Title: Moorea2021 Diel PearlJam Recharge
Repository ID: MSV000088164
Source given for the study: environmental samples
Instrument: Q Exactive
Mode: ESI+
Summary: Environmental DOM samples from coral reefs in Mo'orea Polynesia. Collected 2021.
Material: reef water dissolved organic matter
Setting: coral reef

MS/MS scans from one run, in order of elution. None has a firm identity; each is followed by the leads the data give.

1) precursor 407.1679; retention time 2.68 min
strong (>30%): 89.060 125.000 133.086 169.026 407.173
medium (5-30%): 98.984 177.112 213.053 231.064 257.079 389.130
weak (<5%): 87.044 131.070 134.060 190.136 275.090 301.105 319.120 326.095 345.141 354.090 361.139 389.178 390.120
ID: Fragments with one fitting formula: 133.086 C6H13O3+, 89.060 C4H9O2+. Commonly read as 133.086 (polyethylene glycol unit), 89.060 (polyethylene glycol unit), though other structures fit. Candidate ion formulas, none certain: C14H32O11P+ (77% of fragment height); C19H28NaO8+ (77% of fragment height). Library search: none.

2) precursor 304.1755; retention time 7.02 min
strong (>30%): 304.176 [C14H26NO6+ (precursor)]
medium (5-30%): 109.065 [C7H9O+] 111.080 [C7H11O+] 123.080 [C8H11O+] 142.086 [C7H12NO2+] 167.107 [C10H15O2+] 183.101 [C10H15O3+] 191.107 [C12H15O2+] 269.138 [C14H21O5+ loss of H2O + NH3] 269.176 286.149 286.182
weak (<5%): 85.065 [C5H9O+] 99.044 [C5H7O2+] 109.101 [C8H13+] 149.097 [C10H13O+] 177.091 [C11H13O2+] 181.123 [C11H17O2+] 220.143
ID: Tentative composition C14H26NO6+.

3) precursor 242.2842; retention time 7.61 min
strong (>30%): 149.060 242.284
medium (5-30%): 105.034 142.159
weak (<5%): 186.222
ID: Tentative composition C16H36N+. This spectrum alone may not be enough to confirm it. Much of the strong signal is not assigned to this ion.

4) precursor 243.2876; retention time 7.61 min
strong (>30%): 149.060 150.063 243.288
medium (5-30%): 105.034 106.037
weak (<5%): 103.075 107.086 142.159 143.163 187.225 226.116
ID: Tentative composition C16H36N+. What was isolated is the M+1 isotope of that ion.

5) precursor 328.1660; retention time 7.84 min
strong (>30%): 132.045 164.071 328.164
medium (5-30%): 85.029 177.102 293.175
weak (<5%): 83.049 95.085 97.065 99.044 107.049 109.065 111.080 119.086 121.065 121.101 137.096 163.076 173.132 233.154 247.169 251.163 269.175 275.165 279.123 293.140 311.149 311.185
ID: Candidate ion formulas, none certain: C18H22N3O3+ (73% of fragment height). The first would be C18H21N3O3 as [M+H]+. Assuming C18H22N3O3+: assigned ions: 177.102 C10H13N2O+, 164.071 C9H10NO2+, 163.076 C10H11O2+, 132.045 C8H6NO+, 85.029 C4H5O2+. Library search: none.

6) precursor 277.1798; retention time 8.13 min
strong (>30%): 231.175 [C16H23O+ loss of CH2O2] 277.179 [C17H25O3+ (precursor)]
medium (5-30%): 95.086 [C7H11+] 97.065 [C6H9O+] 109.065 [C7H9O+] 119.086 [C9H11+] 121.065 [C8H9O+] 121.101 [C9H13+] 123.081 [C8H11O+] 139.112 [C9H15O+] 145.101 [C11H13+] 149.096 [C10H13O+] 157.050 157.101 [C12H13+] 159.117 [C12H15+] 171.138 [C10H19O2+] 173.133 [C13H17+] 213.164 [C16H21+ loss of CH2O2 + H2O] 259.136 259.169 [C17H23O2+ loss of H2O]
weak (<5%): 81.070 [C6H9+] 93.070 [C7H9+] 109.101 [C8H13+] 111.080 [C7H11O+] 131.085 [C10H11+] 133.101 [C10H13+] 135.081 [C9H11O+] 231.140
ID: [M+H]+ of C17H24O3; best candidate, uncertain: 13-Keto-8(14)-Podocarpen-18-oic acid, CC1(C(=O)O)CCCC2(C)C3CCC(=O)C=C3CCC12.
Structure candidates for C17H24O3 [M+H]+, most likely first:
  13-Keto-8(14)-Podocarpen-18-oic acid, CC1(C(=O)O)CCCC2(C)C3CCC(=O)C=C3CCC12 (0.58)
  CC1(C(=O)O)CCC2C(CCC3=CC(=O)CCC32C)C1 (0.04)
  CC(C)=C1CC(C)(C(=O)O)C23CCCC12CC(=O)CC3 (0.03)
  none of these (0.35)

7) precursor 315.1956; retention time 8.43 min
strong (>30%): 269.192 315.197 [C20H27O3+ (precursor)]
medium (5-30%): 81.071 [C6H9+] 95.086 [C7H11+] 105.070 [C8H9+] 107.086 [C8H11+] 109.065 [C7H9O+] 119.086 [C9H11+] 121.102 [C9H13+] 127.113 [C8H15O+] 145.102 [C11H13+] 161.097 [C11H13O+] 171.081 [C12H11O+] 171.118 [C13H15+] 189.016 195.117 [C15H15+] 209.133 [C16H17+] 213.127 [C15H17O+] 227.143 [C16H19O+ loss of C4H8O2] 241.197 251.180 [C19H23+ loss of CH2O2 + H2O] 255.139 [C17H19O2+ loss of C3H8O] 257.114 259.134 269.158 287.201 [C19H27O2+ loss of CO] 297.150 297.187
ID: The ion is C20H27O3+. Likely class: Prenol lipids.

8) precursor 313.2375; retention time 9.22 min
strong (>30%): 81.070 [C6H9+] 85.101 [C6H13+] 93.070 [C7H9+] 95.086 [C7H11+] 97.065 [C6H9O+] 107.086 [C8H11+] 109.101 [C8H13+] 113.096 [C7H13O+] 121.101 [C9H13+] 133.101 [C10H13+] 139.112 [C9H15O+] 147.117 [C11H15+] 165.128 [C11H17O+] 245.113 277.216 [C18H29O2+ loss of 2 H2O] 295.170 295.228
medium (5-30%): 105.070 [C8H9+] 109.065 [C7H9O+] 119.086 [C9H11+] 149.097 [C10H13O+] 157.102 [C12H13+] 171.117 [C13H15+] 175.148 211.113 253.159 267.174 295.135
ID: The ion is C18H33O4+.
